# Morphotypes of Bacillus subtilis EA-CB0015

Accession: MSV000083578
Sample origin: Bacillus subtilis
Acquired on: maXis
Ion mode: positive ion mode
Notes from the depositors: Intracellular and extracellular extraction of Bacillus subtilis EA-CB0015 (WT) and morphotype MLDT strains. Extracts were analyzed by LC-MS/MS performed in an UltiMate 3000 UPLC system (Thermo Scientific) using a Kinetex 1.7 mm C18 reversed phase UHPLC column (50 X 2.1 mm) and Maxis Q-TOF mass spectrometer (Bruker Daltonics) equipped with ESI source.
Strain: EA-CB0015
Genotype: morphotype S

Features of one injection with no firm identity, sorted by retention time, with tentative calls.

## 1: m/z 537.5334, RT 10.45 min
282.278 (100, C18H36NO+), 283.282 (15), 281.291 (13), 299.304 (11, C18H39N2O+)
Tentatively N-[2-(hexadecanoylamino)ethyl]hexadecanamide, CCCCCCCCCCCCCCCC(=O)NCCNC(=O)CCCCCCCCCCCCCCC or a related isomer (C34H68N2O2, [M+H]+). Class: Fatty Acyls. Estimated probability 0.68.
Structure candidates for C34H68N2O2 [M+H]+, most likely first: 68% N-[2-(hexadecanoylamino)ethyl]hexadecanamide, CCCCCCCCCCCCCCCC(=O)NCCNC(=O)CCCCCCCCCCCCCCC; 32% not listed

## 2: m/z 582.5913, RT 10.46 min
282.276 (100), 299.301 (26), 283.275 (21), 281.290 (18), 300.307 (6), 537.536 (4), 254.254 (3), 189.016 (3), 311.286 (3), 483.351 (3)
Best ion formula, uncertain: C36H76N3O2+. This scan alone may not settle the call. Much of the strong signal is not assigned to this ion.

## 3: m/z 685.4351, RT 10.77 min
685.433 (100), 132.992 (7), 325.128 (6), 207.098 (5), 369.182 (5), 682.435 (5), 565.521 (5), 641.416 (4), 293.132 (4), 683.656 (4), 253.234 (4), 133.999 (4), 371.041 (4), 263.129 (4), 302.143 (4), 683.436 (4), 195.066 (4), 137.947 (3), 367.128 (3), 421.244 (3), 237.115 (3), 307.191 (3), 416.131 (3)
Reads as siloxane background ion. This scan alone may not settle the call. Estimated probability 0.93.

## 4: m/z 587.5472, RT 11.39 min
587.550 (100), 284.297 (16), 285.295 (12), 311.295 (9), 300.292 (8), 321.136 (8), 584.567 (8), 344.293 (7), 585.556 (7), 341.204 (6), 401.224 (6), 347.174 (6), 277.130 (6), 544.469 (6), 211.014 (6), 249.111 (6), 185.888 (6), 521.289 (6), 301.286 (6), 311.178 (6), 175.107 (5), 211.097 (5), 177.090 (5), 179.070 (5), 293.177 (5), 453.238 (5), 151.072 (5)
Best ion formula, uncertain: C36H72N2NaO2+. Another ion of the same compound would help confirm this.

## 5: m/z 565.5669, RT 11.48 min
310.309 (100, C20H40NO+), 282.277 (90, C18H36NO+), 327.335 (19, C20H43N2O+), 299.305 (18, C18H39N2O+), 311.313 (17), 283.281 (15), 281.294 (14, C18H37N2+), 309.324 (11), 300.308 (4), 312.324 (4), 328.336 (4)
[M+H]+ of C36H72N2O2; probably N-[2-(hexadecanoylamino)ethyl]octadecanamide, CCCCCCCCCCCCCCCCCC(=O)NCCNC(=O)CCCCCCCCCCCCCCC or a near isomer. Class: Fatty Acyls. Estimated probability 0.73.
Structure candidates for C36H72N2O2 [M+H]+, most likely first: 73% N-[2-(hexadecanoylamino)ethyl]octadecanamide, CCCCCCCCCCCCCCCCCC(=O)NCCNC(=O)CCCCCCCCCCCCCCC; 27% not listed

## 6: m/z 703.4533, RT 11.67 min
195.002 (100, C3H9NaO6P+), 509.459 (19), 196.009 (13), 701.416 (10), 194.976 (10), 176.997 (7), 181.088 (6, C10H13O3+), 226.950 (6), 309.168 (6, C15H26NaO5+), 361.106 (5), 510.450 (5), 241.016 (5), 531.436 (4), 703.456 (4, C35H69NaO10P+ precursor), 465.188 (4, C18H35NaO10P+), 249.123 (4, C9H23NaO4P+), 355.054 (4), 275.123 (4), 369.170 (4), 179.103 (4), 269.137 (4), 159.043 (4), 281.044 (4), 635.029 (4), 462.132 (4), 489.267 (4)
Best ion formula, uncertain: C35H69NaO10P+.

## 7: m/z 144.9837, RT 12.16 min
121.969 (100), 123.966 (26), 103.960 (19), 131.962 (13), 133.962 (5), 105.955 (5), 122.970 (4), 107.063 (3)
Best ion formula, uncertain: C5H2N2NaS+. This spectrum alone may not be enough to confirm it. Much of the strong signal is not assigned to this ion.

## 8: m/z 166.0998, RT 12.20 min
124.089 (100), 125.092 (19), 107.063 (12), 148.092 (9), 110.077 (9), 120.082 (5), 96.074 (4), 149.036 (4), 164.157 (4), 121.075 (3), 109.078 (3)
Precursor loses C2H2O to 124.089. By mass alone: 120.082 C8H10N+.

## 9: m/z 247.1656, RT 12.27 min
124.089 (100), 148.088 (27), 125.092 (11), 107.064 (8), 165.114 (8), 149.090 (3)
Best ion formula, uncertain: C12H19N6+. This scan alone may not settle the call. Much of the strong signal is not assigned to this ion.

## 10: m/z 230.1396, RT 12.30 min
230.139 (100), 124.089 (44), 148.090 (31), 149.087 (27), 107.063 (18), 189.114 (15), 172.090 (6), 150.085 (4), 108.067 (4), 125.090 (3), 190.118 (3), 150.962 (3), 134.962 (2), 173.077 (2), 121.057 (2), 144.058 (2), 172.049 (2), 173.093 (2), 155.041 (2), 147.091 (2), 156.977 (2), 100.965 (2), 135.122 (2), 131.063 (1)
Best ion formula, uncertain: C12H16N5+. Another ion of the same compound would help confirm this. Much of the strong signal is not assigned to this ion.

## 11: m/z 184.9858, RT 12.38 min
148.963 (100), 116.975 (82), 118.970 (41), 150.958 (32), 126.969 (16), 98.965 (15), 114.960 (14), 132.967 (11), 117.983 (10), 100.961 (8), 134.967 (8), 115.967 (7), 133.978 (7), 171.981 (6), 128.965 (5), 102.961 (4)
Reads as inorganic or metal-containing ion. Estimated probability 0.80.

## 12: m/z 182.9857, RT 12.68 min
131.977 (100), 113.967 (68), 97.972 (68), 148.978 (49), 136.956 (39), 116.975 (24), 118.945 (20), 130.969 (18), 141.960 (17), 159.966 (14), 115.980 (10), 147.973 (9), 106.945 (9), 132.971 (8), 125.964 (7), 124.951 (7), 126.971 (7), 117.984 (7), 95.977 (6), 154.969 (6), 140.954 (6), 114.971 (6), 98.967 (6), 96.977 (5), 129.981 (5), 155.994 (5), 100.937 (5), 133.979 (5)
Reads as inorganic or metal-containing ion. Estimated probability 0.80.

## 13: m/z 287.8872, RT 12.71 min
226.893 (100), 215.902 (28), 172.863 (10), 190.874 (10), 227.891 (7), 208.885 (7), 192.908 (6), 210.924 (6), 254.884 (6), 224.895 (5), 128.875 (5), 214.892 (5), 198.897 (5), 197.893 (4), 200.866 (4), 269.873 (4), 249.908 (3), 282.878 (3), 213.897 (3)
Reads as inorganic or metal-containing ion. This scan alone may not settle the call. Estimated probability 0.78.

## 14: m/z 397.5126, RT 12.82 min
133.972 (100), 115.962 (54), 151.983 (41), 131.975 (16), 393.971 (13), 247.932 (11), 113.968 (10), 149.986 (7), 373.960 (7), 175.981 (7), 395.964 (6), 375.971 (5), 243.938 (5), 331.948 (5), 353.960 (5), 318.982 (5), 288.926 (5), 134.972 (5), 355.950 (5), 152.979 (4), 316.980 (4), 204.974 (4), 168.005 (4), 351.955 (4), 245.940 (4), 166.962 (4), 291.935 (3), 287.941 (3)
Reads as inorganic or metal-containing ion. Estimated probability 0.80.

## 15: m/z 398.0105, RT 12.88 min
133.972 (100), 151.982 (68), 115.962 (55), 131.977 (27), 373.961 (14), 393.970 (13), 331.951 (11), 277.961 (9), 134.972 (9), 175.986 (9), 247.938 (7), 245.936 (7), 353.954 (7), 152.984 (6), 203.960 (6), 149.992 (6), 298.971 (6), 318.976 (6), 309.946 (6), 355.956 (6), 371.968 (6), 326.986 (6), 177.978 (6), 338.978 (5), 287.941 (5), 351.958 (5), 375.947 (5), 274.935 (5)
Reads as inorganic or metal-containing ion. Estimated probability 0.80.

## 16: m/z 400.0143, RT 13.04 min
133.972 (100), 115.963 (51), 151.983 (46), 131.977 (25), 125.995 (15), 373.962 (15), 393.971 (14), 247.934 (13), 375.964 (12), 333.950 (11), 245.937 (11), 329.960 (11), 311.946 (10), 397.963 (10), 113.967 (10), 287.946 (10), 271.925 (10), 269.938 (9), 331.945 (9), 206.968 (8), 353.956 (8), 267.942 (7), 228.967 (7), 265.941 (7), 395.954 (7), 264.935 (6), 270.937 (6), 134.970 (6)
Reads as inorganic or metal-containing ion. Estimated probability 0.80.
